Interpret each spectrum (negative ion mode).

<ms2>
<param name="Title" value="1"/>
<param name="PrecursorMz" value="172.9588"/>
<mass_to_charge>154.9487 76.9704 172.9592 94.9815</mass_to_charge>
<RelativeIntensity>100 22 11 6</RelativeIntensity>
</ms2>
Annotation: Reads as inorganic or metal-containing ion. It comes off at 577 s. Energy setting: 53.

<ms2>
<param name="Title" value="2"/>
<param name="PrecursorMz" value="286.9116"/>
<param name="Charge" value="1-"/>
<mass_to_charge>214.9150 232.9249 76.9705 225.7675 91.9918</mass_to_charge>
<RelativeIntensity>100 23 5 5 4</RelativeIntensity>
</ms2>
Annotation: Reads as inorganic or metal-containing ion. It comes off at 580 s. Energy setting: 53.

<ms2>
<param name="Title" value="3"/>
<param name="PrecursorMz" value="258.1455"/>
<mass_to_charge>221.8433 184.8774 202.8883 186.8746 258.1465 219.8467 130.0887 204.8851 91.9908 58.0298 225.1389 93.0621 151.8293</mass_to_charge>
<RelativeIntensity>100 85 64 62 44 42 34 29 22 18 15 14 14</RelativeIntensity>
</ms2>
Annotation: Reads as inorganic or metal-containing ion. It comes off at 586 s. Energy setting: 53.

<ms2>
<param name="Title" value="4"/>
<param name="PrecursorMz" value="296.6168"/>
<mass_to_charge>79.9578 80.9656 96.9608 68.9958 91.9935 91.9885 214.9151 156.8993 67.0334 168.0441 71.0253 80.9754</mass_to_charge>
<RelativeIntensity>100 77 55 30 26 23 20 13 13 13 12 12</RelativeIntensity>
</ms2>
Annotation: Reads as inorganic or metal-containing ion. It comes off at 587 s. Energy setting: 53.

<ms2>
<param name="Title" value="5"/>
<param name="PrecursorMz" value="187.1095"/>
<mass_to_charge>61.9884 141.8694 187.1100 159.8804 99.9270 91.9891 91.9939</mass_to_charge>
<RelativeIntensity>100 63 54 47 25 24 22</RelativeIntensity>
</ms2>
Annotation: Reads as inorganic or metal-containing ion. It comes off at 590 s. Energy setting: 53.

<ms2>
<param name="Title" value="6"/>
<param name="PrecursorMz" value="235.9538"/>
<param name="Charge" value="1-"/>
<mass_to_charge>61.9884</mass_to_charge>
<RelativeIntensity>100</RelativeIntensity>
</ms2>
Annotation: Candidate ion formulas, none certain: C5H3ClN3O4S-, score 0.12. It comes off at 599 s. Energy setting: 53.

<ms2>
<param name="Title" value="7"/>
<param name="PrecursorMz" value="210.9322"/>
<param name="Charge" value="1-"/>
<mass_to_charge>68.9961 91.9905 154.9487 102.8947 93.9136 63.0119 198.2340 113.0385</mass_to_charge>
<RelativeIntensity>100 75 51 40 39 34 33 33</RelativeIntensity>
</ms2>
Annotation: Reads as inorganic or metal-containing ion. A better scan would help confirm this. It comes off at 599 s. Energy setting: 53.

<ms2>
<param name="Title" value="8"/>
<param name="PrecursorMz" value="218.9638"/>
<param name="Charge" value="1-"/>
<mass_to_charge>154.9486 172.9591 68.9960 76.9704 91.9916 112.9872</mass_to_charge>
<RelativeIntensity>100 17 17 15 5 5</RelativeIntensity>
<ion>"C2H3O4S2- loss of CH2O2 + H2O" "C2H5O5S2- loss of CH2O2" "" "CHO2S-" "" ""</ion>
</ms2>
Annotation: Tentative composition C3H7O7S2-. It comes off at 602 s. Energy setting: 53.

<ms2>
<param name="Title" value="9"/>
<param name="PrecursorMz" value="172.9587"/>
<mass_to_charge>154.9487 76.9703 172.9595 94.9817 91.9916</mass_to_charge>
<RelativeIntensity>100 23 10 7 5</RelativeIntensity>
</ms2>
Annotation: Reads as inorganic or metal-containing ion. It comes off at 603 s. Energy setting: 53.

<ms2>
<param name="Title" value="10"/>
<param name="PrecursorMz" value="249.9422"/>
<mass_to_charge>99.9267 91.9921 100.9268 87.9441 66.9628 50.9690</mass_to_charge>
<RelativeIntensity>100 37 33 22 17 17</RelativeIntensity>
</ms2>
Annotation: Reads as inorganic or metal-containing ion. It comes off at 612 s. Energy setting: 53.

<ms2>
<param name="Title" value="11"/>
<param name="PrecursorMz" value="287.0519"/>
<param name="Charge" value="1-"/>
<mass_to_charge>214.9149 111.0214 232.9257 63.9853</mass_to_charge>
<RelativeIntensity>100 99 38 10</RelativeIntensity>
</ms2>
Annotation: Tentative composition C10H11N2O8-. The call may need more than this one scan. Much of the strong signal is not assigned to this ion. It comes off at 615 s. Energy setting: 53.

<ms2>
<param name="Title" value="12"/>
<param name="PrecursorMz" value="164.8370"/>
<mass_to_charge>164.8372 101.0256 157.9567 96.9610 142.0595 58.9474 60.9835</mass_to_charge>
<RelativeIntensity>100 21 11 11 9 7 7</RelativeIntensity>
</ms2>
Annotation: Reads as inorganic or metal-containing ion. It comes off at 618 s. Energy setting: 53.

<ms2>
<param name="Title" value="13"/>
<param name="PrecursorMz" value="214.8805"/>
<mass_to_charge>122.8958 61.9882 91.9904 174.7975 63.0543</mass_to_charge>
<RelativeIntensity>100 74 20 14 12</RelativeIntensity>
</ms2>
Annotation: Reads as inorganic or metal-containing ion. A better scan would help confirm this. It comes off at 619 s. Energy setting: 53.

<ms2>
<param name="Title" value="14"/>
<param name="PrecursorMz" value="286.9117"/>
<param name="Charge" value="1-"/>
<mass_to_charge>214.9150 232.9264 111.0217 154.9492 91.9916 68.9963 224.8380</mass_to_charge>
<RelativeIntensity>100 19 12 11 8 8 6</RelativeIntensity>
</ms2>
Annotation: Reads as inorganic or metal-containing ion. It comes off at 621 s. Energy setting: 53.

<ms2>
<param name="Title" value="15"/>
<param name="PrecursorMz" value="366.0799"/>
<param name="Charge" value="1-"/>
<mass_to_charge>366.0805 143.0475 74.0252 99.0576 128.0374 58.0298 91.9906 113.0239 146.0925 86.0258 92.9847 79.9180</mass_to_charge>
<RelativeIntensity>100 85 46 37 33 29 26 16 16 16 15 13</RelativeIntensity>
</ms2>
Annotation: Fragments with one fitting formula: 74.0252 C2H4NO2-, 58.0298 C2H4NO-. Often a marker: 74.0252 (glycinate); isomers are possible. It comes off at 628 s. Energy setting: 53.

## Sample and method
Mass spectrometer: Thermo Q Exactive Orbitrap
Sample: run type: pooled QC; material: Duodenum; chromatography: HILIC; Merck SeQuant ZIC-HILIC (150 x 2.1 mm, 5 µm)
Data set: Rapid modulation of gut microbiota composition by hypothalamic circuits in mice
